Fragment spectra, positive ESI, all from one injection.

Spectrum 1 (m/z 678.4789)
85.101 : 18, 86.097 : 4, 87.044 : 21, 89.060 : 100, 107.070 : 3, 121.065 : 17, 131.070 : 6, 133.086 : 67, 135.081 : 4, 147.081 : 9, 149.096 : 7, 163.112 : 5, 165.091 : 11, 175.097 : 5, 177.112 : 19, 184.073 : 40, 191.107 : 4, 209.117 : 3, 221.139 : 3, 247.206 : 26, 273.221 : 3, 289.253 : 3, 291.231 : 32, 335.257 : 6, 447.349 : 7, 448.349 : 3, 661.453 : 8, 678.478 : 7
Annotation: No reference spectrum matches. No formula scored well. Small ions: 149.096 C10H13O+, 133.086 C6H13O3+, 131.070 C6H11O3+, 121.065 C8H9O+, 89.060 C4H9O2+, 87.044 C4H7O2+, 85.101 C6H13+. RT = 10.6 min

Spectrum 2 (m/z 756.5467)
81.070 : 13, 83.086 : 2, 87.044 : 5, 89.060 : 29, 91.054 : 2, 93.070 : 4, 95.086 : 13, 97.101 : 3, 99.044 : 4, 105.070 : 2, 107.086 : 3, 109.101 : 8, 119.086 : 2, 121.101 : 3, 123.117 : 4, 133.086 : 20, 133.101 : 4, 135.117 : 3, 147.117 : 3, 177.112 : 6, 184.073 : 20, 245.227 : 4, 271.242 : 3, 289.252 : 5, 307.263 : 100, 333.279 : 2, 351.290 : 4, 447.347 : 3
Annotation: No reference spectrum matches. Tentative formulas, best first: C38H78NO13+ (score 0.45, explains 97%). Small ions: 133.086 C6H13O3+, 109.101 C8H13+, 95.086 C7H11+, 89.060 C4H9O2+, 87.044 C4H7O2+, 81.070 C6H9+. RT = 10.4 min

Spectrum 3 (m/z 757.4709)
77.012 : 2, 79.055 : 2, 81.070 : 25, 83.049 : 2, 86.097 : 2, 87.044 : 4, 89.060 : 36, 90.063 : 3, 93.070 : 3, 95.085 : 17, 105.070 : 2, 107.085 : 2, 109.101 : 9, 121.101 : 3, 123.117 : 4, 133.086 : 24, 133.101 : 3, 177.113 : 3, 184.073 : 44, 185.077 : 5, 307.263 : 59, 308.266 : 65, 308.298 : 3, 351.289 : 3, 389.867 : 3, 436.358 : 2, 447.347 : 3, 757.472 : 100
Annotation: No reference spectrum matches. No formula scored well. Small ions: 133.086 C6H13O3+, 123.117 C9H15+, 121.101 C9H13+, 109.101 C8H13+, 95.085 C7H11+, 89.060 C4H9O2+, 87.044 C4H7O2+, 81.070 C6H9+. RT = 10.4 min

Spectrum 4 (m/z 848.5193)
79.054 : 8 [C6H7+], 81.070 : 5 [C6H9+], 86.097 : 56 [C5H12N+], 91.054 : 12 [C7H7+], 93.070 : 6 [C7H9+], 95.086 : 5 [C7H11+], 104.107 : 3, 105.070 : 8 [C8H9+], 117.070 : 5 [C9H9+], 119.086 : 5 [C9H11+], 131.086 : 7 [C10H11+], 146.982 : 77 [C2H5NaO4P+], 184.074 : 16, 643.473 : 3, 665.455 : 100, 789.447 : 27 [C45H67NaO8P+], 848.526 : 17 [precursor]
Annotation: Ion C48H76NNaO8P+, likely [M+Na]+ of C48H76NO8P; structure open. (p = 0.95). RT = 10.5 min

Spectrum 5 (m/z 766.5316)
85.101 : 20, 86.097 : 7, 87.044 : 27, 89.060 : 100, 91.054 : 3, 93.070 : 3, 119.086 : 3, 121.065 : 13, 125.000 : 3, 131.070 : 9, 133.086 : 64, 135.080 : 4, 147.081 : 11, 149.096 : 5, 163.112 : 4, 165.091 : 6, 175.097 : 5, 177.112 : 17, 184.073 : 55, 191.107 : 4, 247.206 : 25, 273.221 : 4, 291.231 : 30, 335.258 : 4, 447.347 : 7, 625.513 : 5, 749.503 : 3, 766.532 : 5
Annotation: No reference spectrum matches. No formula scored well. Small ions: 149.096 C10H13O+, 133.086 C6H13O3+, 131.070 C6H11O3+, 121.065 C8H9O+, 89.060 C4H9O2+, 87.044 C4H7O2+, 86.097 C5H12N+, 85.101 C6H13+. RT = 10.6 min

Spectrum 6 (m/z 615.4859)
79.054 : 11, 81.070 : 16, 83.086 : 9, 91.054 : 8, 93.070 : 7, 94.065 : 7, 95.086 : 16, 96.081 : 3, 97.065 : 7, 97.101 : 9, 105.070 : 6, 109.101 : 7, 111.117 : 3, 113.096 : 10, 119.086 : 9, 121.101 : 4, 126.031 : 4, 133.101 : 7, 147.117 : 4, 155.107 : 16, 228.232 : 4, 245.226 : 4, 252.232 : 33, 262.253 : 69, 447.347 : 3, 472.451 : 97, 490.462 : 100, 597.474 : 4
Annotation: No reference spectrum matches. Tentative formulas, best first: C34H68N2O5P+ (score 0.26, explains 100%); C41H63N2O2+ (score 0.09, explains 97%). Small ions: 155.107 C9H15O2+, 133.101 C10H13+, 119.086 C9H11+, 113.096 C7H13O+, 109.101 C8H13+, 105.070 C8H9+, 97.101 C7H13+, 97.065 C6H9O+, 95.086 C7H11+, 94.065 C6H8N+, 93.070 C7H9+, 91.054 C7H7+, 83.086 C6H11+, 81.070 C6H9+, 79.054 C6H7+. RT = 10.8 min

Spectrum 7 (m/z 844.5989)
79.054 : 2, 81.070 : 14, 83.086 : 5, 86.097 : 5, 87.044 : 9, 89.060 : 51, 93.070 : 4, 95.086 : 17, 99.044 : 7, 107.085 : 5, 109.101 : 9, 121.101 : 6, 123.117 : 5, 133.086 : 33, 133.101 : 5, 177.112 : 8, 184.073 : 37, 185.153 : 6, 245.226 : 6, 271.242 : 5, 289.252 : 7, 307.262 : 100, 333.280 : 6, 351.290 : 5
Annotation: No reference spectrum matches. No formula scored well. Small ions: 133.086 C6H13O3+, 121.101 C9H13+, 109.101 C8H13+, 107.085 C8H11+, 99.044 C5H7O2+, 95.086 C7H11+, 89.060 C4H9O2+, 87.044 C4H7O2+, 83.086 C6H11+, 81.070 C6H9+. RT = 10.4 min

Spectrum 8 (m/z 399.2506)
81.070 : 6 [C6H9+], 83.049 : 8 [C5H7O+], 83.086 : 31 [C6H11+], 85.073 : 5, 85.101 : 16 [C6H13+], 93.070 : 5 [C7H9+], 95.085 : 9 [C7H11+], 97.065 : 57 [C6H9O+], 98.984 : 19 [H4O4P+], 101.060 : 19 [C5H9O2+], 101.096 : 42 [C6H13O+ from *CCOCCCC], 109.065 : 64 [C7H9O+], 111.044 : 18 [C6H7O2+], 123.080 : 7 [C8H11O+], 125.000 : 7 [C2H6O4P+], 129.055 : 18 [C6H9O3+], 142.092 : 4, 143.011 : 10 [C2H8O5P+], 147.065 : 17 [C6H11O4+], 149.133 : 5 [C11H17+], 150.127 : 4, 155.107 : 6 [C9H15O2+], 199.073 : 100 [C6H16O5P+], 296.295 : 6, 299.161 : 32 [C12H28O6P+ from *OP(=O)(OCCOCCCC)OCCOCCCC], 358.151 : 50, 381.313 : 42, 381.388 : 8
Annotation: [M+H]+ of C18H39O7P, probably Tri(butoxyethyl)phosphate, CCCCOCCOP(=O)(OCCOCCCC)OCCOCCCC. Class: Organic phosphoric acids and derivatives. (p = 0.76). RT = 10.4 min.
Structure candidates for C18H39O7P [M+H]+, most likely first: Tri(butoxyethyl)phosphate, CCCCOCCOP(=O)(OCCOCCCC)OCCOCCCC 0.76; tris(6-hydroxyhexyl) phosphate, O=P(OCCCCCCO)(OCCCCCCO)OCCCCCCO 0.04; not listed 0.20

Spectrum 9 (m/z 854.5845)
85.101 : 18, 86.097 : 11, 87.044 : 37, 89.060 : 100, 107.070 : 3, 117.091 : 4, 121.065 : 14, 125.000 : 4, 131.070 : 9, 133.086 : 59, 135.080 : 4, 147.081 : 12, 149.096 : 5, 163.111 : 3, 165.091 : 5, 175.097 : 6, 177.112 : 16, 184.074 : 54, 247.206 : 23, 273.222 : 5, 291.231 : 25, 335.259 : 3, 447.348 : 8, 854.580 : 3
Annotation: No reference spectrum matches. No formula scored well. Small ions: 149.096 C10H13O+, 133.086 C6H13O3+, 131.070 C6H11O3+, 121.065 C8H9O+, 89.060 C4H9O2+, 87.044 C4H7O2+, 86.097 C5H12N+, 85.101 C6H13+. RT = 10.5 min

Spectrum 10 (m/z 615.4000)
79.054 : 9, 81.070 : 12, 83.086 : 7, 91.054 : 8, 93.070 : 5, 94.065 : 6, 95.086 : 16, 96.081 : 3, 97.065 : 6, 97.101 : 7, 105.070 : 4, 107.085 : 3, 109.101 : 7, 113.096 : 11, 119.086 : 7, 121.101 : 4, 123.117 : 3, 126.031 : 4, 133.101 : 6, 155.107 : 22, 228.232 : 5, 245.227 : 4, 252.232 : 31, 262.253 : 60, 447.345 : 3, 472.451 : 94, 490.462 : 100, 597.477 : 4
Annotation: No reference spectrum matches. No formula scored well. Small ions: 155.107 C9H15O2+, 133.101 C10H13+, 119.086 C9H11+, 113.096 C7H13O+, 109.101 C8H13+, 97.101 C7H13+, 97.065 C6H9O+, 95.086 C7H11+, 94.065 C6H8N+, 93.070 C7H9+, 91.054 C7H7+, 83.086 C6H11+, 81.070 C6H9+, 79.054 C6H7+. RT = 10.7 min

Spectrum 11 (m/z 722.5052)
85.101 : 21 [C6H13+], 87.044 : 25 [C4H7O2+], 89.060 : 100 [C4H9O2+], 91.054 : 3, 93.070 : 3, 107.070 : 3, 119.049 : 3, 121.065 : 16 [C8H9O+], 131.070 : 8 [C6H11O3+], 133.086 : 64 [C6H13O3+], 135.080 : 3, 147.080 : 12 [C10H11O+], 149.096 : 7 [C10H13O+], 163.112 : 3, 165.091 : 10 [C10H13O2+], 175.097 : 4 [C8H15O4+], 177.112 : 15 [C8H17O4+], 184.074 : 3, 191.107 : 4, 209.116 : 3, 235.133 : 3, 247.206 : 25 [C17H27O+], 273.220 : 3, 291.232 : 30 [C19H31O2+], 335.259 : 5 [C21H35O3+], 447.348 : 7, 705.478 : 4, 722.503 : 5 [precursor]
Annotation: [M+NH4]+ of C37H68O12; a weak lead is CCCCCCCCCc1ccc(OCCOCCOCCOCCOCCOCCOCCOCCOCCOCCOCCO)cc1 or something close to it. Class: Phenol ethers. (p = 0.52). RT = 10.6 min.
Structure candidates for C37H68O12 [M+NH4]+, most likely first: CCCCCCCCCc1ccc(OCCOCCOCCOCCOCCOCCOCCOCCOCCOCCOCCO)cc1 0.34; CCCCCCC(C)(C)c1ccc(OCCOCCOCCOCCOCCOCCOCCOCCOCCOCCOCCO)cc1 0.09; CCC(C)CCC(CC)c1ccc(OCCOCCOCCOCCOCCOCCOCCOCCOCCOCCOCCO)cc1 0.04; not listed 0.53

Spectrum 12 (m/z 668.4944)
81.070 : 5 [C6H9+], 87.044 : 3, 89.060 : 24 [C4H9O2+], 93.070 : 3, 95.086 : 14 [C7H11+], 99.044 : 3, 107.085 : 3, 109.101 : 6 [C8H13+], 119.086 : 3, 133.086 : 9 [C6H13O3+], 283.262 : 13 [C18H35O2+], 289.253 : 4, 307.263 : 100 [C20H35O2+], 311.293 : 5, 345.390 : 2, 376.943 : 3, 447.349 : 4, 515.785 : 2
Annotation: Ion C34H70NO11+, likely [M+NH4]+ of C34H66O11; structure open. (p = 0.71). RT = 10.5 min.
Structure candidates for C34H66O11 [M+NH4]+, most likely first: CCCCCCC(O)CC=CCCCCCCCC(=O)OCCOCCOCCOCCOCCOCCOCCOCCO (in silico) 0.12; not listed 0.88

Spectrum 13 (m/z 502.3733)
85.101 : 22 [C6H13+], 87.044 : 6 [C4H7O2+], 89.060 : 100, 91.054 : 3, 93.070 : 6 [C7H9+], 107.070 : 2, 121.065 : 58 [C8H9O+], 133.086 : 74, 135.081 : 4 [C9H11O+], 147.081 : 13 [C10H11O+], 149.096 : 5 [C10H13O+], 165.091 : 42 [C10H13O2+], 167.106 : 5 [C10H15O2+], 177.112 : 21, 191.107 : 2, 209.117 : 17 [C12H17O3+], 247.205 : 26 [C17H27O+], 271.153 : 7, 291.231 : 40, 335.258 : 5, 359.207 : 48 [C18H31O7+], 447.347 : 5, 485.348 : 28 [C27H49O7+]
Annotation: [M+NH4]+ of C27H48O7; a weak lead is CCCCCCCCCc1ccc(OCCOCCOCCOCCOCCOCCO)cc1 or something close to it. Class: Benzene and substituted derivatives. (p = 0.51). RT = 10.7 min.
Structure candidates for C27H48O7 [M+NH4]+, most likely first: CCCCCCC(C)(C)c1ccc(OCCOCCOCCOCCOCCOCCO)cc1 0.21; CCCCCCCCCc1ccc(OCCOCCOCCOCCOCCOCCO)cc1 0.14; not listed 0.65

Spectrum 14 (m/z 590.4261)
85.101 : 22 [C6H13+], 87.044 : 14 [C4H7O2+], 89.060 : 100, 93.070 : 3, 107.070 : 3, 121.065 : 24 [C8H9O+], 131.070 : 5 [C6H11O3+], 133.086 : 71, 135.080 : 5 [C9H11O+], 147.080 : 12 [C10H11O+], 149.096 : 9 [C10H13O+], 163.112 : 5 [C11H15O+], 165.091 : 16 [C10H13O2+], 177.112 : 20, 191.107 : 4 [C12H15O2+], 209.117 : 9 [C12H17O3+], 221.139 : 3, 247.206 : 24 [C17H27O+], 273.221 : 4, 291.232 : 37 [C19H31O2+], 335.258 : 7, 447.260 : 8 [C22H39O9+], 447.346 : 5 [C28H47O4+], 448.350 : 3, 573.401 : 15 [C31H57O9+], 590.425 : 4 [precursor]
Annotation: [M+NH4]+ of C31H56O9; a weak lead is CCCCCCCCCc1ccc(OCCOCCOCCOCCOCCOCCOCCOCCO)cc1 or something close to it. Class: Phenol ethers. (p = 0.52). RT = 10.7 min.
Structure candidates for C31H56O9 [M+NH4]+, most likely first: CCCCCCCCCc1ccc(OCCOCCOCCOCCOCCOCCOCCOCCO)cc1 0.30; CCCCCCC(C)(C)c1ccc(OCCOCCOCCOCCOCCOCCOCCOCCO)cc1 0.20; not listed 0.50

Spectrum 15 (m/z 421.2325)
80.948 : 8, 90.977 : 9, 100.932 : 2, 142.848 : 2, 146.982 : 23 [C2H5NaO4P+], 158.964 : 4, 184.073 : 2, 203.044 : 7 [C6H13NaO4P+], 216.923 : 8, 221.055 : 10 [C6H15NaO5P+], 226.953 : 3, 273.961 : 2, 321.143 : 19 [C12H27NaO6P+], 399.961 : 2, 421.233 : 100 [precursor]
Annotation: [M+Na]+ of C18H39O7P, probably Tri(butoxyethyl)phosphate, CCCCOCCOP(=O)(OCCOCCCC)OCCOCCCC. This ion alone may not settle the call. (p = 0.85). RT = 10.5 min

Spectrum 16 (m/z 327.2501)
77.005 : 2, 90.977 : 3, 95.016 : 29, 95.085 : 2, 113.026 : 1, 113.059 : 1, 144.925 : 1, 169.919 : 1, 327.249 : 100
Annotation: Ion formula probably C17H36NaO4+. This ion alone may not settle the call. RT = 10.7 min

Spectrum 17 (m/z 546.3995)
85.101 : 20 [C6H13+], 87.044 : 11 [C4H7O2+], 89.060 : 100, 91.054 : 3, 93.070 : 3, 119.086 : 2, 121.065 : 42 [C8H9O+], 131.070 : 2, 133.086 : 63, 135.080 : 7 [C9H11O+], 147.081 : 14 [C10H11O+], 149.096 : 11 [C10H13O+], 163.111 : 3, 165.091 : 21 [C10H13O2+], 177.112 : 18, 177.126 : 2, 209.118 : 9 [C12H17O3+], 247.206 : 21 [C17H27O+], 291.232 : 36 [C19H31O2+], 335.258 : 3, 403.233 : 22 [C20H35O8+], 447.348 : 8 [C28H47O4+], 529.374 : 15 [C29H53O8+]
Annotation: [M+NH4]+ of C29H52O8; a weak lead is CCCCCCCCCc1ccc(OCCOCCOCCOCCOCCOCCOCCO)cc1 or something close to it. Class: Benzene and substituted derivatives. (p = 0.52). RT = 10.7 min.
Structure candidates for C29H52O8 [M+NH4]+, most likely first: CCCCCCCCCc1ccc(OCCOCCOCCOCCOCCOCCOCCO)cc1 0.22; CCCCCCC(C)(C)c1ccc(OCCOCCOCCOCCOCCOCCOCCO)cc1 0.18; not listed 0.60

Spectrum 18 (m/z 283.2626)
79.054 : 15 [C6H7+], 81.070 : 68 [C6H9+], 83.086 : 80 [C6H11+], 85.101 : 56 [C6H13+], 93.070 : 41 [C7H9+], 95.086 : 73 [C7H11+], 97.065 : 39 [C6H9O+], 97.101 : 77 [C7H13+], 107.086 : 47 [C8H11+], 109.101 : 46 [C8H13+], 111.080 : 28 [C7H11O+], 111.117 : 31 [C8H15+], 121.101 : 69 [C9H13+], 123.117 : 22 [C9H15+], 125.096 : 30 [C8H13O+], 135.117 : 73 [C10H15+], 139.112 : 30 [C9H15O+], 149.133 : 59 [C11H17+], 153.128 : 25 [C10H17O+], 163.148 : 41, 167.143 : 17 [C11H19O+], 177.164 : 31, 181.159 : 14 [C12H21O+], 191.179 : 21, 195.174 : 11 [C13H23O+], 242.284 : 100, 247.242 : 69 [C18H31+], 265.252 : 32 [C18H33O+]
Annotation: Ion C18H35O2+, likely [M+H]+ of C18H34O2; structure open. (p = 0.75). RT = 10.6 min

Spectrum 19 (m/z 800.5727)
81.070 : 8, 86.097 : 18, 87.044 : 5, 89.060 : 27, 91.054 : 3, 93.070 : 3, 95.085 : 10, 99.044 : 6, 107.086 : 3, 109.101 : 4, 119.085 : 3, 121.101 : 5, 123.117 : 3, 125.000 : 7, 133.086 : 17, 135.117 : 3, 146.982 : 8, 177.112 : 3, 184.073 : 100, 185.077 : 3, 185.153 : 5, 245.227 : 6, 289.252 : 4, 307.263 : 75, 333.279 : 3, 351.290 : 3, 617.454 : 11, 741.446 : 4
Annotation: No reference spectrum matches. No formula scored well. Small ions: 133.086 C6H13O3+, 99.044 C5H7O2+, 95.085 C7H11+, 89.060 C4H9O2+, 86.097 C5H12N+, 81.070 C6H9+. RT = 10.4 min

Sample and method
Source given for the study: environmental samples
Mass spectrometer: Q Exactive
Preparation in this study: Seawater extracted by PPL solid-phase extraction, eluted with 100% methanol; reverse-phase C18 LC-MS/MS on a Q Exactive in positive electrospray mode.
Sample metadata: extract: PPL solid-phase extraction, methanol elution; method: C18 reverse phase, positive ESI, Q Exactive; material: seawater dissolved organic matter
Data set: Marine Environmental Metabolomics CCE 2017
